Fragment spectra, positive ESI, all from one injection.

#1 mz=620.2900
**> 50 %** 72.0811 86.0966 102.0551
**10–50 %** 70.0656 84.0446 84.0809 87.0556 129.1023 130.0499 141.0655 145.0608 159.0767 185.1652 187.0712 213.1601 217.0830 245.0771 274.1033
Fragments with one fitting formula: 159.0767 C6H11N2O3+, 145.0608 C5H9N2O3+, 141.0655 C6H9N2O2+, 130.0499 C5H8NO3+, 102.0551 C4H8NO2+, 87.0556 C3H7N2O+, 86.0966 C5H12N+, 84.0809 C5H10N+, 84.0446 C4H6NO+, 72.0811 C4H10N+, 70.0656 C4H8N+. Possible markers: 86.0966 (leucine or isoleucine immonium), 84.0809 (lysine or pipecolate immonium), 84.0446 (glutamate or glutamine fragment). No formula scored well. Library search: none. Eluted at 35 s.

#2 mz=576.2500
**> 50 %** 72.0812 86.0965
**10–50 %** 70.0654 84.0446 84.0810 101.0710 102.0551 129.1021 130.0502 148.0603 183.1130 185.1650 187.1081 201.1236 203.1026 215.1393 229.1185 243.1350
Fragments with one fitting formula: 130.0502 C5H8NO3+, 102.0551 C4H8NO2+, 101.0710 C4H9N2O+, 86.0965 C5H12N+, 84.0810 C5H10N+, 84.0446 C4H6NO+, 72.0812 C4H10N+, 70.0654 C4H8N+. Possible markers: 86.0965 (leucine or isoleucine immonium), 84.0446 (glutamate or glutamine fragment), 70.0654 (proline immonium). Tentative formulas, best first: C35H34N3O5+ (score 0.13, explains 100%). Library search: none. Eluted at 43 s.

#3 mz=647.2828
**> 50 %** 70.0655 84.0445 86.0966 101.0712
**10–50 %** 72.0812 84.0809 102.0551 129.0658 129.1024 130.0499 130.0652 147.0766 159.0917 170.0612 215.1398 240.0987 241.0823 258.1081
Fragments with one fitting formula: 159.0917 C10H11N2+, 147.0766 C5H11N2O3+, 130.0652 C9H8N+, 130.0499 C5H8NO3+, 129.0658 C5H9N2O2+, 102.0551 C4H8NO2+, 101.0712 C4H9N2O+, 86.0966 C5H12N+, 84.0809 C5H10N+, 84.0445 C4H6NO+, 72.0812 C4H10N+, 70.0655 C4H8N+. Possible markers: 159.0917 (tryptophan immonium), 130.0652 (indole methylene), 86.0966 (leucine or isoleucine immonium). No formula scored well. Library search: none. Eluted at 52 s.

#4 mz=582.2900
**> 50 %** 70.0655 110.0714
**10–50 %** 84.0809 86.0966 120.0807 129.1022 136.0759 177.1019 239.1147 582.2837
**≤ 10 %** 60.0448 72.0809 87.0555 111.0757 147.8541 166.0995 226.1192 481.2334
Fragments with one fitting formula: 136.0759 C8H10NO+, 120.0807 C8H10N+, 110.0714 C5H8N3+, 87.0555 C3H7N2O+, 86.0966 C5H12N+, 84.0809 C5H10N+, 72.0809 C4H10N+, 70.0655 C4H8N+, 60.0448 C2H6NO+. Possible markers: 120.0807 (phenylalanine immonium), 110.0714 (histidine immonium), 86.0966 (leucine or isoleucine immonium). No formula scored well. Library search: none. Eluted at 53 s.

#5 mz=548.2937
**> 50 %** 72.0811 [C4H10N+] 86.0966 [C5H12N+]
**10–50 %** 70.0655 [C4H8N+] 74.0603 [C3H8NO+] 84.0447 [C4H6NO+] 102.0551 [C4H8NO2+] 129.1021 132.1020 [C6H14NO2+] 159.0768 [C6H11N2O3+] 183.1131 [C9H15N2O2+] 185.0922 [C8H13N2O3+] 201.1232 [C9H17N2O3+] 203.1023 [C8H15N2O4+] 217.0824 [C8H13N2O5+] 229.1198 231.0981 [C9H15N2O5+] 243.1343 [C11H19N2O4+]
**≤ 10 %** 216.0982 [C8H14N3O4+]
C23H42N5O10+; most likely C23H41N5O10 as [M+H]+. No structure assigned. Eluted at 84 s.

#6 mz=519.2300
**> 50 %** 70.0655 [C4H8N+] 72.0812 [C4H10N+] 86.0966 [C5H12N+]
**10–50 %** 84.0445 [C4H6NO+] 84.0810 [C5H10N+] 102.0552 [C4H8NO2+] 110.0716 [C5H8N3+] 129.1024 136.0761 [C8H10NO+] 141.1027 [C7H13N2O+] 169.0972 [C8H13N2O2+] 185.1660 [C10H21N2O+] 187.1081 [C8H15N2O3+] 197.1290 [C10H17N2O2+] 213.1600 [C11H21N2O2+] 215.1397 [C10H19N2O3+] 241.0826 [C10H13N2O5+] 243.1349 [C11H19N2O4+]
Best ion formula, uncertain: C21H35N4O11+. Eluted at 90 s.

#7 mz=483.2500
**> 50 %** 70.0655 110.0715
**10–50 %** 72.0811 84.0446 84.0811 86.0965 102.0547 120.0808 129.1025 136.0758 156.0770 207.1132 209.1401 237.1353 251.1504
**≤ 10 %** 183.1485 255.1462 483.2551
Fragments with one fitting formula: 156.0770 C6H10N3O2+, 136.0758 C8H10NO+, 120.0808 C8H10N+, 110.0715 C5H8N3+, 102.0547 C4H8NO2+, 86.0965 C5H12N+, 84.0811 C5H10N+, 84.0446 C4H6NO+, 72.0811 C4H10N+, 70.0655 C4H8N+. Possible markers: 136.0758 (tyrosine immonium), 120.0808 (phenylalanine immonium), 110.0715 (histidine immonium). No formula scored well. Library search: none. Eluted at 90 s.

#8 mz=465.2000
**> 50 %** 70.0655 [C4H8N+] 72.0812 [C4H10N+] 86.0965 [C5H12N+] 110.0715 [C5H8N3+] 159.1130 [C7H15N2O2+]
**10–50 %** 84.0448 [C4H6NO+] 84.0807 [C5H10N+] 102.0551 [C4H8NO2+] 104.0530 [C4H10NS+] 120.0808 [C8H10N+] 129.1024 167.0815 [C8H11N2O2+] 187.1075 [C8H15N2O3+] 209.1398 [C10H17N4O+] 223.1555 [C11H19N4O+] 237.1348 [C11H17N4O2+] 251.1499 261.0906 [C10H17N2O4S+]
C18H33N4O8S+; most likely C18H32N4O8S as [M+H]+. No structure assigned. This scan alone may not settle the call. Eluted at 111 s.
Structure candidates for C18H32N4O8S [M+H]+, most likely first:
  0.12 CSCCC(NC(=O)C(CCC(=O)O)NC(=O)C(NC(=O)C(N)CO)C(C)C)C(=O)O (in silico)
  0.88 not listed

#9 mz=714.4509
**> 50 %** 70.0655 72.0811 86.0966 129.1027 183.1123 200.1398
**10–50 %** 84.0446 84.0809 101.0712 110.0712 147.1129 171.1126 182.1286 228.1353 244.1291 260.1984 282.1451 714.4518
Fragments with one fitting formula: 147.1129 C6H15N2O2+, 110.0712 C5H8N3+, 101.0712 C4H9N2O+, 86.0966 C5H12N+, 84.0809 C5H10N+, 84.0446 C4H6NO+, 72.0811 C4H10N+, 70.0655 C4H8N+. Possible markers: 110.0712 (histidine immonium), 86.0966 (leucine or isoleucine immonium), 84.0809 (lysine or pipecolate immonium). No formula scored well. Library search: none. Eluted at 120 s.

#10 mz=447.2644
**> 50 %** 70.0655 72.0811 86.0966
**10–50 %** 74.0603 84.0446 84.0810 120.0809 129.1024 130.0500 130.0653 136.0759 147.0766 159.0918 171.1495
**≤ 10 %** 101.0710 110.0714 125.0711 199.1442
Tentative formulas, best first: C28H35N2O3+ (score 0.61, explains 94%). Top candidate: [M+H]+ of C28H34N2O3. If C28H35N2O3+: peaks explained: 199.1442 C10H19N2O2+, 171.1495 C9H19N2O+, 159.0918 C10H11N2+, 147.0766 C5H11N2O3+, 136.0759 C8H10NO+, 130.0653 C9H8N+, 130.0500 C5H8NO3+, 125.0711 C6H9N2O+, 120.0809 C8H10N+, 101.0710 C4H9N2O+, 86.0966 C5H12N+, 84.0810 C5H10N+, 84.0446 C4H6NO+, 74.0603 C3H8NO+, 72.0811 C4H10N+, 70.0655 C4H8N+. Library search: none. Eluted at 191 s.

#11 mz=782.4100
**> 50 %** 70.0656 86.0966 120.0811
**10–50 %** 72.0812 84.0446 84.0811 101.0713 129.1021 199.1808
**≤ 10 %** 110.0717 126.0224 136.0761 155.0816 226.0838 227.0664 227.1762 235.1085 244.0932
Fragments with one fitting formula: 155.0816 C7H11N2O2+, 136.0761 C8H10NO+, 120.0811 C8H10N+, 110.0717 C5H8N3+, 101.0713 C4H9N2O+, 86.0966 C5H12N+, 84.0811 C5H10N+, 84.0446 C4H6NO+, 72.0812 C4H10N+, 70.0656 C4H8N+. Possible markers: 120.0811 (phenylalanine immonium), 86.0966 (leucine or isoleucine immonium), 84.0811 (lysine or pipecolate immonium). No formula scored well. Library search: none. Eluted at 227 s.

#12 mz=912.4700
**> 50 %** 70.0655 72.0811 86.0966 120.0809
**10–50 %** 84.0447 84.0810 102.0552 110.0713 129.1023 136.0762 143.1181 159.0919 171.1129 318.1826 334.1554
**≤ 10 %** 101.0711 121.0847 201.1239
Fragments with one fitting formula: 171.1129 C8H15N2O2+, 159.0919 C10H11N2+, 143.1181 C7H15N2O+, 136.0762 C8H10NO+, 120.0809 C8H10N+, 110.0713 C5H8N3+, 102.0552 C4H8NO2+, 101.0711 C4H9N2O+, 86.0966 C5H12N+, 84.0810 C5H10N+, 84.0447 C4H6NO+, 72.0811 C4H10N+, 70.0655 C4H8N+. Possible markers: 159.0919 (tryptophan immonium), 136.0762 (tyrosine immonium), 120.0809 (phenylalanine immonium). No formula scored well. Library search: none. Eluted at 258 s.

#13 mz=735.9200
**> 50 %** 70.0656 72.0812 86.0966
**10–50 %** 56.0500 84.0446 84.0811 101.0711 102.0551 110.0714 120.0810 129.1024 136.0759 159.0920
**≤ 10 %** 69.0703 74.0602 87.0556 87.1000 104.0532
Fragments with one fitting formula: 159.0920 C10H11N2+, 136.0759 C8H10NO+, 120.0810 C8H10N+, 110.0714 C5H8N3+, 102.0551 C4H8NO2+, 101.0711 C4H9N2O+, 87.0556 C3H7N2O+, 86.0966 C5H12N+, 84.0811 C5H10N+, 84.0446 C4H6NO+, 74.0602 C3H8NO+, 72.0812 C4H10N+, 70.0656 C4H8N+, 69.0703 C5H9+, 56.0500 C3H6N+. Possible markers: 120.0810 (phenylalanine immonium), 110.0714 (histidine immonium), 86.0966 (leucine or isoleucine immonium). No formula scored well. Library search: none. Eluted at 269 s.

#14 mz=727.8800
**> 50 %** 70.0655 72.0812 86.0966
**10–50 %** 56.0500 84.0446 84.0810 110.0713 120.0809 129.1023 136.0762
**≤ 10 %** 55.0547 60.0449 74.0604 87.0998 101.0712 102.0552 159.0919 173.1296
Fragments with one fitting formula: 136.0762 C8H10NO+, 120.0809 C8H10N+, 110.0713 C5H8N3+, 102.0552 C4H8NO2+, 86.0966 C5H12N+, 84.0810 C5H10N+, 84.0446 C4H6NO+, 74.0604 C3H8NO+, 72.0812 C4H10N+, 70.0655 C4H8N+, 56.0500 C3H6N+. Possible markers: 136.0762 (tyrosine immonium), 120.0809 (phenylalanine immonium), 110.0713 (histidine immonium). No formula scored well. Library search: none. Eluted at 277 s.

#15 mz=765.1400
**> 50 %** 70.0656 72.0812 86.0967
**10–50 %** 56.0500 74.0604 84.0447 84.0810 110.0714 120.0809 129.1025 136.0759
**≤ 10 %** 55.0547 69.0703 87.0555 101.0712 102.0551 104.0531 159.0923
Fragments with one fitting formula: 136.0759 C8H10NO+, 120.0809 C8H10N+, 110.0714 C5H8N3+, 102.0551 C4H8NO2+, 101.0712 C4H9N2O+, 86.0967 C5H12N+, 84.0810 C5H10N+, 84.0447 C4H6NO+, 74.0604 C3H8NO+, 72.0812 C4H10N+, 70.0656 C4H8N+, 69.0703 C5H9+, 56.0500 C3H6N+. Possible markers: 136.0759 (tyrosine immonium), 120.0809 (phenylalanine immonium), 110.0714 (histidine immonium). No formula scored well. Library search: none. Eluted at 305 s.

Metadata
Source: Mus musculus
Acquired on: Q Exactive
Study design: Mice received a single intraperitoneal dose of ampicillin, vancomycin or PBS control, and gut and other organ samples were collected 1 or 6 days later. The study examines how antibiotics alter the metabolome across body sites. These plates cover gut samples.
Extract: methanol-water (1:1)
Material: duodenum
Method: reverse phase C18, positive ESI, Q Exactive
Dataset: ABX 3D Mouse Plates 1-16
Tags: 3DMouse
